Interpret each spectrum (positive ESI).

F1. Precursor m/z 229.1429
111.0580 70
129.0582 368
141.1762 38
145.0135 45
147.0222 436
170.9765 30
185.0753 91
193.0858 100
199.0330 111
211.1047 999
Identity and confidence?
Best ion formula, uncertain: C12H21O4+. This scan alone may not settle the call. Some main peaks are unassigned, so the spectrum may be mixed. Elutes at 513 s.

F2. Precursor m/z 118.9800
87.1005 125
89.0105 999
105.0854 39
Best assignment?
Likely inorganic or metal-containing ion. This scan alone may not settle the call. Elutes at 515 s.

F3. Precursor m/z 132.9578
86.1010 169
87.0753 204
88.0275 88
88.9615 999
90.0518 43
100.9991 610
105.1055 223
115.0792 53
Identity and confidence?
Likely inorganic or metal-containing ion. This scan alone may not settle the call. Elutes at 517 s.

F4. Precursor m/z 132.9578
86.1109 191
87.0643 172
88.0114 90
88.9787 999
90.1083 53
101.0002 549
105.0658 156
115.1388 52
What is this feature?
Likely inorganic or metal-containing ion. This scan alone may not settle the call. Elutes at 516 s.

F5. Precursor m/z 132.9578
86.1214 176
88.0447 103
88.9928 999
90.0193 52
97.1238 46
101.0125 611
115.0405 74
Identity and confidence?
Likely inorganic or metal-containing ion. This scan alone may not settle the call. Elutes at 514 s.

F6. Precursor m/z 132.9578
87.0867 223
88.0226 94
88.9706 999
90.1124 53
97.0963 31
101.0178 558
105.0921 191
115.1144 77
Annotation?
Likely inorganic or metal-containing ion. This scan alone may not settle the call. Elutes at 513 s.

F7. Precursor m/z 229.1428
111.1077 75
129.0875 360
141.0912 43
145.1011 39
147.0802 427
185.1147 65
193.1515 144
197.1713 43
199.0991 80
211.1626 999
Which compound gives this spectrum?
Best ion formula, uncertain: C12H21O4+. This scan alone may not settle the call. Some main peaks are unassigned, so the spectrum may be mixed. Elutes at 514 s.

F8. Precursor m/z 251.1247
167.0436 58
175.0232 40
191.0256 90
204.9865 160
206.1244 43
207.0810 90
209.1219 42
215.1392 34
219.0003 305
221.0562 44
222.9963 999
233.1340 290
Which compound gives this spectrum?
Best ion formula, uncertain: C12H20NaO4+. This ion alone may not settle the call. Some main peaks are unassigned, so the spectrum may be mixed. Elutes at 517 s.

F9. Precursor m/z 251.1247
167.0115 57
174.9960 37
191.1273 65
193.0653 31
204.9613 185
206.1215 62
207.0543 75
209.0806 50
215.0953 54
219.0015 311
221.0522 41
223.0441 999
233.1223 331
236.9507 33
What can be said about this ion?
Best ion formula, uncertain: C12H20NaO4+. This ion alone may not settle the call. Some main peaks are unassigned, so the spectrum may be mixed. Elutes at 515 s.

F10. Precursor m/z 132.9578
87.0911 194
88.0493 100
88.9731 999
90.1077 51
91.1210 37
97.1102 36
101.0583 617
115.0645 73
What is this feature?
Likely inorganic or metal-containing ion. This scan alone may not settle the call. Elutes at 515 s.

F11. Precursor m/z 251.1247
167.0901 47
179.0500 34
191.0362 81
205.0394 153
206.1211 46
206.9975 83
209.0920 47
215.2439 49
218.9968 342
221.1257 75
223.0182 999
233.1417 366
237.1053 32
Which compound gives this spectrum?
Best ion formula, uncertain: C12H20NaO4+. This ion alone may not settle the call. Some main peaks are unassigned, so the spectrum may be mixed. Elutes at 514 s.

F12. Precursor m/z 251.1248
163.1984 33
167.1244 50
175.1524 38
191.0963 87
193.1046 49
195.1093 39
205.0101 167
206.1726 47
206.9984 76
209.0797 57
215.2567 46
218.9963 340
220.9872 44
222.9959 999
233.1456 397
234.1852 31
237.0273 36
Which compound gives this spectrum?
Best ion formula, uncertain: C12H20NaO4+. This ion alone may not settle the call. Some main peaks are unassigned, so the spectrum may be mixed. Elutes at 516 s.

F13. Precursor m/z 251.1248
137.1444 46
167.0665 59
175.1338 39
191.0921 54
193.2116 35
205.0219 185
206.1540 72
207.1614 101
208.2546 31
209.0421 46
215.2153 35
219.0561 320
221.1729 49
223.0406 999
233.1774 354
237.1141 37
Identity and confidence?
Best ion formula, uncertain: C12H20NaO4+. This ion alone may not settle the call. Some main peaks are unassigned, so the spectrum may be mixed. Elutes at 513 s.

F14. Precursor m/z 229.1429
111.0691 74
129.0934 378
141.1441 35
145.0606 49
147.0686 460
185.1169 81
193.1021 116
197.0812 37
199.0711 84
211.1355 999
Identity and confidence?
Best ion formula, uncertain: C12H21O4+. This scan alone may not settle the call. Elutes at 516 s.

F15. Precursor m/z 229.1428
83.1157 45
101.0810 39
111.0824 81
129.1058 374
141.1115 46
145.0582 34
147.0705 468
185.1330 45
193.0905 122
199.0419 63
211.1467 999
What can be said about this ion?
Best ion formula, uncertain: C12H21O4+. This scan alone may not settle the call. Some main peaks are unassigned, so the spectrum may be mixed. Elutes at 517 s.

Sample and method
Source: Homo sapiens
MS platform: LTQ Orbitrap Velos (Thermo Scientific)
Run details: material: maternal plasma
Data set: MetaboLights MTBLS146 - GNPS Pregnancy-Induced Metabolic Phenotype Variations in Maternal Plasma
